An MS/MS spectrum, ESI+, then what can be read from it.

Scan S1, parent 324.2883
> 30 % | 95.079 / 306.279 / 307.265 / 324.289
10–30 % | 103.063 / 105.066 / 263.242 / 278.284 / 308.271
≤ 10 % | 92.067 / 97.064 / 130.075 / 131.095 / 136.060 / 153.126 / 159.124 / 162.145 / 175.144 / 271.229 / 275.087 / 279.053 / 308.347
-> Best ion formula, uncertain: C20H38NO2+. Retention 26.0 min.

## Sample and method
Species: Bacteria (unidentified marine isolate)
Mass spectrometer: micrOTOF-Q II
Preparation in this study: Cultures in A1 liquid medium extracted with ethyl acetate; reverse phase C18 LC-MS on micrOTOF-Q II, electrospray positive mode.
Sample: insecticidal activity class: C; medium: A1 liquid medium; extract: ethyl acetate; method: C18 reverse phase, ESI positive, micrOTOF-Q II; material: bacterial culture extract
Data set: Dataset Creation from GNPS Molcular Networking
